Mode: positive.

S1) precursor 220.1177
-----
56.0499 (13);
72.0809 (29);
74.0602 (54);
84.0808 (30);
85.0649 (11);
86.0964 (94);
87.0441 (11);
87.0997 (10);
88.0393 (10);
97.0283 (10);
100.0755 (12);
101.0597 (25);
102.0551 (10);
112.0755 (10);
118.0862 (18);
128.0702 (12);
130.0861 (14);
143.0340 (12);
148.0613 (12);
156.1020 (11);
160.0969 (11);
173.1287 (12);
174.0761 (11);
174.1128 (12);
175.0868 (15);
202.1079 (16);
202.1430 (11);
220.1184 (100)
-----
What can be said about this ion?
Ion formula C10H14N5O+; adduct and structure open. RT 0.3 min.

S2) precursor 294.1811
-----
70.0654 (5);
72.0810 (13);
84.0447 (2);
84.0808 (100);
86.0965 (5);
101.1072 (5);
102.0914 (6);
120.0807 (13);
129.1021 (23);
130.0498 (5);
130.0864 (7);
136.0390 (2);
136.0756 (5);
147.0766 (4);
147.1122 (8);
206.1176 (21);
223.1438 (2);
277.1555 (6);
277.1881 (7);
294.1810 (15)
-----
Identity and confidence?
[M+H]+ of C15H23N3O3; a weak lead is Lysylphenylalanine, NCCCCC(N)C(=O)NC(Cc1ccccc1)C(=O)O or something close to it. Likely class: Carboxylic acids and derivatives. (p = 0.61). RT 0.4 min.
Candidates for C15H23N3O3 [M+H]+, with the chance of each: Lysylphenylalanine, NCCCCC(N)C(=O)NC(Cc1ccccc1)C(=O)O (61%); phenylalanyllysine, NCCCCC(NC(=O)C(N)Cc1ccccc1)C(=O)O (8%); something else (31%)
Peaks: 70.0654 = C4H8N+; 72.0810 = C4H10N+; 84.0808 = C5H10N+; 86.0965 = C5H12N+; 101.1072 = C5H13N2+; 102.0914 = C5H12NO+; 120.0807 = C8H10N+; 129.1021 = C6H13N2O+; 130.0498 = C5H8NO3+; 130.0864 = C6H12NO2+; 136.0756 = C8H10NO+; 147.0766 = C5H11N2O3+; 147.1122 = C6H15N2O2+; 206.1176 = C12H16NO2+ loss of C3H8N2O; 277.1555 = C15H21N2O3+ loss of NH3; 294.1810 = C15H24N3O3+ precursor

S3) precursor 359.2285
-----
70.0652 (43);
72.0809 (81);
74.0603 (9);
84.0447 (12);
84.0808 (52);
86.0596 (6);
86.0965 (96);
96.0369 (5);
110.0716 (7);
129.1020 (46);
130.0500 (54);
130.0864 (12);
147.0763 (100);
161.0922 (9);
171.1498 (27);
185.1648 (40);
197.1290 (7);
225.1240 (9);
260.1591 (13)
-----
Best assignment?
[M+H]+ of C16H30N4O5; a weak lead is Leu-Val-Gln, CC(C)CC(N)C(=O)NC(C(=O)NC(CCC(N)=O)C(=O)O)C(C)C or something close to it. (p = 0.51). RT 0.5 min.
Peaks: 70.0652 = C4H8N+; 72.0809 = C4H10N+; 74.0603 = C3H8NO+; 84.0447 = C4H6NO+; 84.0808 = C5H10N+; 86.0596 = C4H8NO+; 86.0965 = C5H12N+; 110.0716 = C5H8N3+; 129.1020 = C6H13N2O+; 130.0500 = C5H8NO3+; 130.0864 = C6H12NO2+; 147.0763 = C5H11N2O3+; 161.0922 = C6H13N2O3+; 171.1498 = C9H19N2O+; 185.1648 = C10H21N2O+; 197.1290 = C10H17N2O2+; 225.1240 = C11H17N2O3+; 260.1591 = C11H22N3O4+ loss of C5H9NO

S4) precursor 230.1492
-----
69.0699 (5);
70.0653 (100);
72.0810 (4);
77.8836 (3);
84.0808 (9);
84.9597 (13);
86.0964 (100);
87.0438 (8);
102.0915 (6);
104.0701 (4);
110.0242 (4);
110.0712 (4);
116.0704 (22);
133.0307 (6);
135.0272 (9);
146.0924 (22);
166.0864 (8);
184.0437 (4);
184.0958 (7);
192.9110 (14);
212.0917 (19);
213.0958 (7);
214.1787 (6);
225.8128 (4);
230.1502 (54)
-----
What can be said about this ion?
Tentative composition C10H20N3O3+. (p = 0.59). RT 0.6 min.
Peaks: 69.0699 = C5H9+; 70.0653 = C4H8N+; 72.0810 = C4H10N+; 84.0808 = C5H10N+; 86.0964 = C5H12N+; 87.0438 = C4H7O2+; 102.0915 = C5H12NO+; 104.0701 = C4H10NO2+; 110.0242 = C5H4NO2+; 116.0704 = C5H10NO2+; 146.0924 = C5H12N3O2+ loss of C5H8O; 166.0864 = C9H12NO2+ loss of CH8N2O; 184.0958 = C9H14NO3+ loss of CH6N2; 230.1502 = C10H20N3O3+ precursor

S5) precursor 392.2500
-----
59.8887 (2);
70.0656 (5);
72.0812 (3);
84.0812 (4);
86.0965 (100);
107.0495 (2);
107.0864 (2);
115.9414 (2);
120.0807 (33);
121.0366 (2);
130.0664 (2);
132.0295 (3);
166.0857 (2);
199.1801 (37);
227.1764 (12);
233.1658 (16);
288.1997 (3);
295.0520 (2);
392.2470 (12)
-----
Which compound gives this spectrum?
Fragments with one fitting formula: 120.0807 C8H10N+, 86.0965 C5H12N+, 70.0656 C4H8N+. RT 3.5 min.

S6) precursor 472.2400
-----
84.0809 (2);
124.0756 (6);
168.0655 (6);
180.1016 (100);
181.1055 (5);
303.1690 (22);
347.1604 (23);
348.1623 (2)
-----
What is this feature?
Fragments with one fitting formula: 168.0655 C8H10NO3+, 124.0756 C7H10NO+. RT 3.8 min.

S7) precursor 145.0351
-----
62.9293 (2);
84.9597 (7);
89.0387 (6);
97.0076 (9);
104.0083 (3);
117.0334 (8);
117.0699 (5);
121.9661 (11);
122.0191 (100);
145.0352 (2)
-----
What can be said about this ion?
Unassigned. RT 4.0 min.

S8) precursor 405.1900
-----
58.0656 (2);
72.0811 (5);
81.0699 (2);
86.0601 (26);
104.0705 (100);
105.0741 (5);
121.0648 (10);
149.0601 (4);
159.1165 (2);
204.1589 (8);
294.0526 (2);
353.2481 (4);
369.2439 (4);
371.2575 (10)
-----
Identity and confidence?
Fragments with one fitting formula: 121.0648 C8H9O+, 104.0705 C4H10NO2+, 86.0601 C4H8NO+. RT 4.2 min.

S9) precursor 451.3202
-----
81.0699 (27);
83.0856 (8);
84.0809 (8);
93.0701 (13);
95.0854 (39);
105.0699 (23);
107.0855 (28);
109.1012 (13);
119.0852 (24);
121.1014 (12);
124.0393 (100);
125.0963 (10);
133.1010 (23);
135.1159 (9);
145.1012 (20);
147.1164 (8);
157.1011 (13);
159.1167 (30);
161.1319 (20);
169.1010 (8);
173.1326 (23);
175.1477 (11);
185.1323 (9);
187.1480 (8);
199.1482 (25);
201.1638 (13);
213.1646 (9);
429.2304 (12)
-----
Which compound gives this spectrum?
Ion formula C30H43O3+; adduct and structure open. (p = 1.00). RT 4.5 min.
Peaks: 81.0699 = C6H9+; 83.0856 = C6H11+; 93.0701 = C7H9+; 95.0854 = C7H11+; 105.0699 = C8H9+; 107.0855 = C8H11+; 109.1012 = C8H13+; 119.0852 = C9H11+; 121.1014 = C9H13+; 125.0963 = C8H13O+; 133.1010 = C10H13+; 135.1159 = C10H15+; 145.1012 = C11H13+; 147.1164 = C11H15+; 157.1011 = C12H13+; 159.1167 = C12H15+; 161.1319 = C12H17+; 169.1010 = C13H13+; 173.1326 = C13H17+; 175.1477 = C13H19+; 185.1323 = C14H17+; 187.1480 = C14H19+; 199.1482 = C15H19+; 201.1638 = C15H21+; 213.1646 = C16H21+

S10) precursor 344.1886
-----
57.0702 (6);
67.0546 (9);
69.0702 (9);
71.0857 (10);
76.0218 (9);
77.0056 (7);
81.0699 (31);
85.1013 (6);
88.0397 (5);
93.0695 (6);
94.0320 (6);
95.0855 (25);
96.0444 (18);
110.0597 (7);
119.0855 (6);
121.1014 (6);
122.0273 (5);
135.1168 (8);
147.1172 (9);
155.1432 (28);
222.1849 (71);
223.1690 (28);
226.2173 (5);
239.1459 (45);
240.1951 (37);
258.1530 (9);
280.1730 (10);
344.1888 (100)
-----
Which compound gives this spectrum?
Likely formula C17H29NO4S ([M+H]+, ion C17H30NO4S+). Likely class: Carboxylic acids and derivatives. (p = 0.76). RT 4.8 min.
Peaks: 57.0702 = C4H9+; 67.0546 = C5H7+; 69.0702 = C5H9+; 71.0857 = C5H11+; 76.0218 = C2H6NS+; 77.0056 = C2H5OS+; 81.0699 = C6H9+; 85.1013 = C6H13+; 88.0397 = C3H6NO2+; 93.0695 = C7H9+; 94.0320 = C2H8NOS+; 95.0855 = C7H11+; 96.0444 = C5H6NO+; 110.0597 = C6H8NO+; 119.0855 = C9H11+; 121.1014 = C9H13+; 122.0273 = C3H8NO2S+; 135.1168 = C10H15+; 147.1172 = C11H15+; 155.1432 = C10H19O+; 222.1849 = C14H24NO+; 223.1690 = C14H23O2+; 226.2173 = C14H28NO+; 239.1459 = C14H23OS+; 240.1951 = C14H26NO2+; 258.1530 = C13H24NO2S+ loss of C4H6O2; 280.1730 = C16H26NOS+ loss of CH2O2 + H2O; 344.1888 = C17H30NO4S+ precursor

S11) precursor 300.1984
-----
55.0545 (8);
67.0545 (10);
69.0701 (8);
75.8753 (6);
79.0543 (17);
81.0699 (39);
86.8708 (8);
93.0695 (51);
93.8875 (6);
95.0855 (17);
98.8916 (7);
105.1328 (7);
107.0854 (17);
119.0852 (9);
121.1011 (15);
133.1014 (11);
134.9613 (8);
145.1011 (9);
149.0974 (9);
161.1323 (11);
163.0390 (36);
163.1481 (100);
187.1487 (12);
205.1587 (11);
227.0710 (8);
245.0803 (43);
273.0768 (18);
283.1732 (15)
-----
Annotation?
Tentative composition C16H30NO2S+. (p = 0.67). RT 4.9 min.
Peaks: 55.0545 = C4H7+; 67.0545 = C5H7+; 69.0701 = C5H9+; 79.0543 = C6H7+; 81.0699 = C6H9+; 93.0695 = C7H9+; 95.0855 = C7H11+; 107.0854 = C8H11+; 119.0852 = C9H11+; 121.1011 = C9H13+; 133.1014 = C10H13+; 145.1011 = C11H13+; 161.1323 = C12H17+; 163.1481 = C12H19+; 187.1487 = C14H19+; 205.1587 = C14H21O+ loss of C2H9NOS; 283.1732 = C16H27O2S+ loss of NH3

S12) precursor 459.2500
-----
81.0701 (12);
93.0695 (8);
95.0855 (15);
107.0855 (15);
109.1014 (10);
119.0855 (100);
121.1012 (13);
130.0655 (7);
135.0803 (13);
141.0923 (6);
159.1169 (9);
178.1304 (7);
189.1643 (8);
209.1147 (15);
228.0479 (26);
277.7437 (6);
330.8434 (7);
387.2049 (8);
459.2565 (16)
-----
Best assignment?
Tentative composition C23H40O7P+. This ion alone may not settle the call. (p = 0.56). RT 5.3 min.
Peaks: 81.0701 = C6H9+; 93.0695 = C7H9+; 95.0855 = C7H11+; 107.0855 = C8H11+; 109.1014 = C8H13+; 119.0855 = C9H11+; 121.1012 = C9H13+; 135.0803 = C9H11O+; 159.1169 = C12H15+; 189.1643 = C14H21+

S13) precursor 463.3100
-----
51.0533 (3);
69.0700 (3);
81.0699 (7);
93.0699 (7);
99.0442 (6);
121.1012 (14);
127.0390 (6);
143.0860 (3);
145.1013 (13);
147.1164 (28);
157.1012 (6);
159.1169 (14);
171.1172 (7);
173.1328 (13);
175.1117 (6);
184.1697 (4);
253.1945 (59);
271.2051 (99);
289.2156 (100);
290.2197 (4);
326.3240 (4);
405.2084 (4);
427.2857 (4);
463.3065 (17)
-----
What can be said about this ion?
Fragments with one fitting formula: 173.1328 C13H17+, 171.1172 C13H15+, 159.1169 C12H15+, 157.1012 C12H13+, 147.1164 C11H15+, 145.1013 C11H13+, 127.0390 C6H7O3+, 121.1012 C9H13+, 99.0442 C5H7O2+, 93.0699 C7H9+, 81.0699 C6H9+. RT 5.4 min.

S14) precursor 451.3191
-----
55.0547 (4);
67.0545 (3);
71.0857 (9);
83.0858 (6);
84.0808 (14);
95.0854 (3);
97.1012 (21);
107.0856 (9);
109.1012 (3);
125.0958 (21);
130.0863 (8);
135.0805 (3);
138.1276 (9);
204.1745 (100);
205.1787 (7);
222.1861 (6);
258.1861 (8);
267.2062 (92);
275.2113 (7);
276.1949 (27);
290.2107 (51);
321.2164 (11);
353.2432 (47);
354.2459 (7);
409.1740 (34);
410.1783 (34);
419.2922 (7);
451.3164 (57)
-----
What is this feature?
Likely formula C25H42N2O5 ([M+H]+, ion C25H43N2O5+). (p = 0.73). RT 5.5 min.
Peaks: 71.0857 = C5H11+; 83.0858 = C6H11+; 84.0808 = C5H10N+; 97.1012 = C7H13+; 107.0856 = C8H11+; 125.0958 = C8H13O+; 130.0863 = C6H12NO2+; 138.1276 = C9H16N+; 204.1745 = C14H22N+; 222.1861 = C14H24NO+; 258.1861 = C17H24NO+; 267.2062 = C15H27N2O2+; 275.2113 = C17H27N2O+; 276.1949 = C17H26NO2+; 290.2107 = C18H28NO2+; 321.2164 = C18H29N2O3+; 353.2432 = C19H33N2O4+ loss of C6H10O; 451.3164 = C25H43N2O5+ precursor

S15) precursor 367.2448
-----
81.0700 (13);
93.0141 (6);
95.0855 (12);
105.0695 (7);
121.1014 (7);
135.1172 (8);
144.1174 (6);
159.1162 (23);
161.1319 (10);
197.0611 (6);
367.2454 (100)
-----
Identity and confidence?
Likely bempedoic acid, CC(C)(CCCCCC(O)CCCCCC(C)(C)C(=O)O)C(=O)O or a close isomer (C19H36O5, [M+Na]+). Likely class: Fatty Acyls. This scan alone may not settle the call. (p = 0.87). RT 5.9 min.
Candidates for C19H36O5 [M+Na]+, with the chance of each: bempedoic acid, CC(C)(CCCCCC(O)CCCCCC(C)(C)C(=O)O)C(=O)O (87%); something else (13%)
Peaks: 81.0700 = C6H9+; 95.0855 = C7H11+; 105.0695 = C8H9+; 121.1014 = C9H13+; 135.1172 = C10H15+; 159.1162 = C12H15+; 161.1319 = C12H17+; 367.2454 = C19H36NaO5+ precursor

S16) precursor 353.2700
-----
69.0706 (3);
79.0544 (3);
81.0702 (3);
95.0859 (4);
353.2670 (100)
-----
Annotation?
A weak lead: MG 18:3, C21H36O4, [M+H]+. This scan alone may not settle the call. (p = 0.63). RT 6.0 min.
Peaks: 69.0706 = C5H9+; 79.0544 = C6H7+; 81.0702 = C6H9+; 95.0859 = C7H11+; 353.2670 = C21H37O4+ precursor

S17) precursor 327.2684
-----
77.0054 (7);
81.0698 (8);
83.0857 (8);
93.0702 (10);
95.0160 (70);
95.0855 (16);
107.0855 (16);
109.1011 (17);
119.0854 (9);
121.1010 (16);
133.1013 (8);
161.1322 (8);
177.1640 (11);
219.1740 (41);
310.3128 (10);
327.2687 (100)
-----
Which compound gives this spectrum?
Fragments with one fitting formula: 161.1322 C12H17+, 133.1013 C10H13+, 121.1010 C9H13+, 119.0854 C9H11+, 109.1011 C8H13+, 107.0855 C8H11+, 95.0855 C7H11+, 93.0702 C7H9+, 83.0857 C6H11+, 81.0698 C6H9+. RT 7.1 min.

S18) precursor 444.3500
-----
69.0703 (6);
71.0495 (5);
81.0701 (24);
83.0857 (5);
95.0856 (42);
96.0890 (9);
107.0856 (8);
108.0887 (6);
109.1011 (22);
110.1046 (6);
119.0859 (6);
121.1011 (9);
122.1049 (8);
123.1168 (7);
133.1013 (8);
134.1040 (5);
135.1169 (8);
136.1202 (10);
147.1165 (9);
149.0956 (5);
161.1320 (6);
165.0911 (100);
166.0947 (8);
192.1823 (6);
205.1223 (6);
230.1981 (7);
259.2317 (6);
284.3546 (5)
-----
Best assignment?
Ranked ion formulas (unconfirmed): C25H50NO3S+ 0.56. The first would be C25H49NO3S as [M+H]+. Under C25H50NO3S+: assigned ions: 205.1223 C13H17O2+, 165.0911 C10H13O2+, 161.1320 C12H17+, 149.0956 C10H13O+, 147.1165 C11H15+, 135.1169 C10H15+, 133.1013 C10H13+, 123.1168 C9H15+, 121.1011 C9H13+, 119.0859 C9H11+, 109.1011 C8H13+, 107.0856 C8H11+, 95.0856 C7H11+, 83.0857 C6H11+, 81.0701 C6H9+, 71.0495 C4H7O+, 69.0703 C5H9+. RT 7.1 min.

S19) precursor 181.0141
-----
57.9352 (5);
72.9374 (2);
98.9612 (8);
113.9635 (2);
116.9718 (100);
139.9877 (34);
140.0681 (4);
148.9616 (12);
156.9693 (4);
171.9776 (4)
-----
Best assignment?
Likely inorganic or metal-containing ion. (p = 0.80). RT 8.2 min.

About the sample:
Organism: Mus musculus
Instrument: Q Exactive
Preparation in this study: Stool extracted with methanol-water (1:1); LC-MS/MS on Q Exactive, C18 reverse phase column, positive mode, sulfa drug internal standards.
Time: post stress
Strain: C57BL/6N
Latitude and longitude as deposited: 42.06 N, 87.67 W
Treatment: MV
Sleep: ad libitum
Method: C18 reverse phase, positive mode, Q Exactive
Material: stool
Extract: methanol-water (1:1)
Data set: ONR Primary - Stool
